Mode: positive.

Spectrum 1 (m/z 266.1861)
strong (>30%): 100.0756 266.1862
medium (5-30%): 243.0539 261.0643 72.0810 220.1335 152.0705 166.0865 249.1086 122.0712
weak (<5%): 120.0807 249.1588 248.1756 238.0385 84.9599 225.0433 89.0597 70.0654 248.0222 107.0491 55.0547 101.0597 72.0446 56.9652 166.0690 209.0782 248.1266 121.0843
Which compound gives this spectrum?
Likely formula C14H20N2O2 ([M+NH4]+, ion C14H24N3O2+). RT 120 s.
Peak formulas, by exact mass: m/z 72.0810 C4H10N+ (C10H14N2O2 lost); m/z 100.0756 C5H10NO+ (C9H14N2O lost); m/z 120.0807 C8H10N+ (C6H14N2O2 lost); m/z 122.0712 C6H8N3+ (C8H16O2 lost); m/z 152.0705 C8H10NO2+ (C6H14N2 lost); m/z 166.0865 C9H12NO2+ (C5H12N2 lost); m/z 220.1335 C13H18NO2+ (CH6N2 lost); m/z 248.1756 C14H22N3O+ (H2O lost); m/z 249.1588 C14H21N2O2+ (NH3 lost); m/z 266.1862 C14H24N3O2+ precursor

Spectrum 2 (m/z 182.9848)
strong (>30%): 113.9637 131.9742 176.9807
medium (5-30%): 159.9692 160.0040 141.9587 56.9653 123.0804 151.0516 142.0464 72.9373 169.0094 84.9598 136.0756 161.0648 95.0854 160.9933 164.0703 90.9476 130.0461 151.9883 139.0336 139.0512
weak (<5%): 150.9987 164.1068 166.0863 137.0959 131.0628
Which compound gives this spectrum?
Likely inorganic or metal-containing ion. This scan alone may not settle the call. RT 120 s.

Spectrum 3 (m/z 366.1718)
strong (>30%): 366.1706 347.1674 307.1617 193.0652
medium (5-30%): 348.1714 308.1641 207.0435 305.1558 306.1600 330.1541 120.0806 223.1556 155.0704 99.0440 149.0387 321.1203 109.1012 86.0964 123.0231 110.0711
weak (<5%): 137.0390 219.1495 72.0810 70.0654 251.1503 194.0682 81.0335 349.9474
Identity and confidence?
Tentative composition C13H29NNaO9+. Another ion of the same compound would help confirm this. RT 122 s.

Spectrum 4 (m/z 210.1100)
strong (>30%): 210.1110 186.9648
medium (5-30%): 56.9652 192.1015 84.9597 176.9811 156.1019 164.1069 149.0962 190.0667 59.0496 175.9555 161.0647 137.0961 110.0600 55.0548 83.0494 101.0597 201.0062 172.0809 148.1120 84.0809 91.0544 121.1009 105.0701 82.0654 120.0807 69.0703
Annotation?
By mass alone: 84.0809 C5H10N+, 83.0494 C5H7O+, 82.0654 C5H8N+, 69.0703 C5H9+, 59.0496 C3H7O+, 55.0548 C4H7+. No formula scored well. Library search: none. RT 122 s.

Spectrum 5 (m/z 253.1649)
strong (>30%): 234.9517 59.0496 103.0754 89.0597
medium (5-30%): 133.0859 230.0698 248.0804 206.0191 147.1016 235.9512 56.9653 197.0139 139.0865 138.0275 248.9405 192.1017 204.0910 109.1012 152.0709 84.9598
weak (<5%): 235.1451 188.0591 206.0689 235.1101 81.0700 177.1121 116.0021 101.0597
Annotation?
Likely formula C11H24O6 ([M+H]+, ion C11H25O6+). RT 124 s.
Possible structures for C11H24O6 [M+H]+ (probability): 34% 2,5,8,11,14-Pentaoxahexadecan-16-ol, COCCOCCOCCOCCOCCO; 66% not listed
Peak formulas, by exact mass: m/z 59.0496 C3H7O+ (C8H18O5 lost); m/z 81.0700 C6H9+ (C5H16O6 lost); m/z 89.0597 C4H9O2+ (C7H16O4 lost); m/z 101.0597 C5H9O2+ (C6H16O4 lost); m/z 103.0754 C5H11O2+ (C6H14O4 lost); m/z 109.1012 C8H13+ (C3H12O6 lost); m/z 133.0859 C6H13O3+ (C5H12O3 lost); m/z 147.1016 C7H15O3+ (C4H10O3 lost); m/z 177.1121 C8H17O4+ (C3H8O2 lost)

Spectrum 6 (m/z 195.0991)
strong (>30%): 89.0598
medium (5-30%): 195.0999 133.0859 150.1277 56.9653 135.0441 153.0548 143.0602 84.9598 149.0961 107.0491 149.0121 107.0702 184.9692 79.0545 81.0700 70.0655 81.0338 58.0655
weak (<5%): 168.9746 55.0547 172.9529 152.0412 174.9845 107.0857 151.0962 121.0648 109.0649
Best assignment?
Tentative composition C9H16NaO3+. Another ion of the same compound would help confirm this. RT 125 s.
Peak formulas, by exact mass: m/z 55.0547 C4H7+ (C5H9NaO3 lost); m/z 79.0545 C6H7+ (C3H9NaO3 lost); m/z 81.0338 C5H5O+ (C4H11NaO2 lost); m/z 81.0700 C6H9+ (C3H7NaO3 lost); m/z 89.0598 C4H9O2+ (C5H7NaO lost); m/z 107.0491 C7H7O+ (C2H9NaO2 lost); m/z 107.0702 C4H11O3+ (C5H5Na lost); m/z 133.0859 C6H13O3+ (C3H3Na lost); m/z 195.0999 C9H16NaO3+ precursor

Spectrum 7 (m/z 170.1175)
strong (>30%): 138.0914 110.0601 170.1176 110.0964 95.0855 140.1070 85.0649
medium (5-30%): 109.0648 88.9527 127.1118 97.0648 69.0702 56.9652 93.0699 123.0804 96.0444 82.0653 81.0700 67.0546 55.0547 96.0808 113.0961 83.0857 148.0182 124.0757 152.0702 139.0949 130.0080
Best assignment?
Likely formula C9H15NO2 ([M+H]+, ion C9H16NO2+). RT 125 s.
Peak formulas, by exact mass: m/z 55.0547 C4H7+ (C5H9NO2 lost); m/z 67.0546 C5H7+ (C4H9NO2 lost); m/z 69.0702 C5H9+ (C4H7NO2 lost); m/z 81.0700 C6H9+ (C3H7NO2 lost); m/z 82.0653 C5H8N+ (C4H8O2 lost); m/z 83.0857 C6H11+ (C3H5NO2 lost); m/z 85.0649 C5H9O+ (C4H7NO lost); m/z 93.0699 C7H9+ (C2H7NO2 lost); m/z 95.0855 C7H11+ (C2H5NO2 lost); m/z 96.0444 C5H6NO+ (C4H10O lost); m/z 96.0808 C6H10N+ (C3H6O2 lost); m/z 97.0648 C6H9O+ (C3H7NO lost); m/z 109.0648 C7H9O+ (C2H7NO lost); m/z 110.0601 C6H8NO+ (C3H8O lost); m/z 110.0964 C7H12N+ (C2H4O2 lost); m/z 113.0961 C7H13O+ (C2H3NO lost); m/z 123.0804 C8H11O+ (CH5NO lost); m/z 124.0757 C7H10NO+ (C2H6O lost); m/z 127.1118 C8H15O+ (HNCO lost); m/z 138.0914 C8H12NO+ (CH4O lost); m/z 140.1070 C8H14NO+ (CH2O lost); m/z 170.1176 C9H16NO2+ precursor

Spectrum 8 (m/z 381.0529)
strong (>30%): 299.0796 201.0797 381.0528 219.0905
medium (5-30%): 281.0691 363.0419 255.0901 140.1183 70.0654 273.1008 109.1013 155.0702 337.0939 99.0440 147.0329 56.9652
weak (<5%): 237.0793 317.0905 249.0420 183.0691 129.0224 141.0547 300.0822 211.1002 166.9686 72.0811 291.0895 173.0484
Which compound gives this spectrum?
Losses from the precursor: H2O to 363.0419. By mass alone: 109.1013 C8H13+, 70.0654 C4H8N+. Tentative formulas, best first: C11H17N4O7S2+ 0.35. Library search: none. RT 126 s.

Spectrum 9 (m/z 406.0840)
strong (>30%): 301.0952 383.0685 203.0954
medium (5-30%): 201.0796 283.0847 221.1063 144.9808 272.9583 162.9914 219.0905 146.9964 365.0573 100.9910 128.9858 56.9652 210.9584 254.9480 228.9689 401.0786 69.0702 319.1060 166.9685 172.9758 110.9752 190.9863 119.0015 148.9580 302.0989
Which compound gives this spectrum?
Likely calcium adduct ion: CaC14H24NO8S+. RT 129 s.

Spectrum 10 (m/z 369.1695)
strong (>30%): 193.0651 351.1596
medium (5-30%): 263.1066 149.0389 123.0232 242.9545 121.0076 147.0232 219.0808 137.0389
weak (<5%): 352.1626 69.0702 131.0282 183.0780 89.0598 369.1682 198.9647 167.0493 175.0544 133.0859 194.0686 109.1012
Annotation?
Losses from the precursor: H2O to 351.1596. Tentative formulas, best first: C16H26N4O4P+ 0.09. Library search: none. RT 129 s.

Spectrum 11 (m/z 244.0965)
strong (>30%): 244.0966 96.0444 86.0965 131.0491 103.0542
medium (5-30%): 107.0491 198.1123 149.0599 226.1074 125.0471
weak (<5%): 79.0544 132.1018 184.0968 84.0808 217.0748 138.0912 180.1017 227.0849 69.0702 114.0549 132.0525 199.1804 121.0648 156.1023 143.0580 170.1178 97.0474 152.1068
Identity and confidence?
Tentative composition C14H14NO3+. RT 129 s.
Possible structures for C14H14NO3 [M]+ (probability): 46% 2-(3-hydroxypyridin-1-ium-1-yl)-3-phenylpropanoate, O=C(O)C(Cc1ccccc1)[n+]1cccc(O)c1; 54% not listed
Peak formulas, by exact mass: m/z 79.0544 C6H7+ (C8H7NO3 lost); m/z 96.0444 C5H6NO+ (C9H8O2 lost); m/z 103.0542 C8H7+ (C6H7NO3 lost); m/z 107.0491 C7H7O+ (C7H7NO2 lost); m/z 125.0471 C6H7NO2+•; m/z 131.0491 C9H7O+ (C5H7NO2 lost); m/z 149.0599 C9H9O2+ (C5H5NO lost); m/z 244.0966 C14H14NO3+ precursor

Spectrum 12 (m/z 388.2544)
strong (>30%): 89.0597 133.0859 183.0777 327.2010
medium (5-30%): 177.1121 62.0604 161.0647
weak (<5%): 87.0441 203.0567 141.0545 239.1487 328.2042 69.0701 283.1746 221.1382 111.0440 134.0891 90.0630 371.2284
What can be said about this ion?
[M+NH4]+ of C16H34O9, probably Octaethylene glycol, OCCOCCOCCOCCOCCOCCOCCOCCO. Likely class: Organooxygen compounds. RT 130 s.
Possible structures for C16H34O9 [M+NH4]+ (probability): 85% Octaethylene glycol, OCCOCCOCCOCCOCCOCCOCCOCCO; 15% not listed
Peak formulas, by exact mass: m/z 87.0441 C4H7O2+; m/z 89.0597 C4H9O2+ from *CCOCCO; m/z 133.0859 C6H13O3+ from *CCOCCOCCO; m/z 177.1121 C8H17O4+ from *CCOCCOCCOCCO; m/z 327.2010 C14H31O8+ from *OCCOCCOCCOCCOCCOCCOCCO

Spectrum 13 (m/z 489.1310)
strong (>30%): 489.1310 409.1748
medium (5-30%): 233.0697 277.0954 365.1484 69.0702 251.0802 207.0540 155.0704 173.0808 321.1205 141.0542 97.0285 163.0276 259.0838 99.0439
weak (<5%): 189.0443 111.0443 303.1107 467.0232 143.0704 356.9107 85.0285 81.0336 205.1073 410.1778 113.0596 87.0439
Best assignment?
Losses from the precursor: SO3 to 409.1748. By mass alone: 155.0704 C8H11O3+, 143.0704 C7H11O3+, 111.0443 C6H7O2+, 97.0285 C5H5O2+, 87.0439 C4H7O2+, 85.0285 C4H5O2+, 81.0336 C5H5O+, 69.0702 C5H9+. No formula scored well. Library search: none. RT 130 s.

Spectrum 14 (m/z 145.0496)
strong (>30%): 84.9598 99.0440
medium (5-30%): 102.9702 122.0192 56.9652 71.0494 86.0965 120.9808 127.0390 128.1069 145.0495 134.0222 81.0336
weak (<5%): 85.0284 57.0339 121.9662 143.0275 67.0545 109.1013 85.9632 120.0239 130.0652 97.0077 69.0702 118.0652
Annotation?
Losses from the precursor: CH2O2 to 99.0440, C2H2O3 to 71.0494. By mass alone: 81.0336 C5H5O+, 71.0494 C4H7O+. No formula scored well. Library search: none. RT 130 s.

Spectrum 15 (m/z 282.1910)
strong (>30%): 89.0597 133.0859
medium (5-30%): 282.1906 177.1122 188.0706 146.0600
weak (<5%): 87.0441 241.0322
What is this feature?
[M+NH4]+ of C12H24O6, probably 18-Crown-6, C1COCCOCCOCCOCCOCCO1. Likely class: Organooxygen compounds. RT 131 s.
Possible structures for C12H24O6 [M+NH4]+ (probability): 79% 18-Crown-6, C1COCCOCCOCCOCCOCCO1; 21% not listed
Peak formulas, by exact mass: m/z 89.0597 C4H9O2+ (C8H19NO4 lost); m/z 133.0859 C6H13O3+ (C6H15NO3 lost); m/z 177.1122 C8H17O4+ (C4H11NO2 lost); m/z 282.1906 C12H28NO6+ precursor

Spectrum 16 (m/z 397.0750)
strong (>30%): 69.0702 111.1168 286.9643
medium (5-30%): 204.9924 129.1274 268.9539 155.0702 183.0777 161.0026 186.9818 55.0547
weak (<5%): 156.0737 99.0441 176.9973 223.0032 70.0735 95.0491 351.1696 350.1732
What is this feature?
By mass alone: 111.1168 C8H15+, 69.0702 C5H9+, 55.0547 C4H7+. Tentative formulas, best first: C11H18N4O10P+ 0.18. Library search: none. RT 132 s.

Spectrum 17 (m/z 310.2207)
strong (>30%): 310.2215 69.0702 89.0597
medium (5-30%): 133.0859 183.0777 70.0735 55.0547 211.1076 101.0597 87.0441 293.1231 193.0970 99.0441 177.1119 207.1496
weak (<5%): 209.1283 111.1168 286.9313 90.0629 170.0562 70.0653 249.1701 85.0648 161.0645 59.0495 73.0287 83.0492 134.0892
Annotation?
Tentative composition C14H32NO6+. This scan alone may not settle the call. RT 132 s.
Peak formulas, by exact mass: m/z 55.0547 C4H7+; m/z 69.0702 C5H9+; m/z 87.0441 C4H7O2+; m/z 89.0597 C4H9O2+; m/z 99.0441 C5H7O2+; m/z 101.0597 C5H9O2+; m/z 111.1168 C8H15+ (C6H17NO6 lost); m/z 133.0859 C6H13O3+ (C8H19NO3 lost); m/z 177.1119 C8H17O4+ (C6H15NO2 lost); m/z 310.2215 C14H32NO6+ precursor

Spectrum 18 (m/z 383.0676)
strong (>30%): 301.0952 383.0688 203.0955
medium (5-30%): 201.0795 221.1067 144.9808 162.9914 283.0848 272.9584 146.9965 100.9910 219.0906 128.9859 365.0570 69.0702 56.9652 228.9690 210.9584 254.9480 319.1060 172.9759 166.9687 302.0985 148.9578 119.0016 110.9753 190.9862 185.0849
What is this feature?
Likely calcium adduct ion: CaC12H23O9S+. RT 134 s.

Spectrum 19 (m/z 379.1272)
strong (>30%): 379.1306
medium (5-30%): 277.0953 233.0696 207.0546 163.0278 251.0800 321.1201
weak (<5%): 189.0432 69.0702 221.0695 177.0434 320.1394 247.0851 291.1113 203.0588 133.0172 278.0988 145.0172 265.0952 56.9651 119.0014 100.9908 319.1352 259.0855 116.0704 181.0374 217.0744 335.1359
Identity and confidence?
Likely metal adduct ion. RT 135 s.

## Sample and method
Organism or sample type: Homo sapiens
Acquired on: Q Exactive
Study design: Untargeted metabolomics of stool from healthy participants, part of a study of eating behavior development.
Clinical group: healthy
Method: C18 RP-UHPLC, Q Exactive, positive mode
Material: stool
Extract: ethanol-water (9:1)
Data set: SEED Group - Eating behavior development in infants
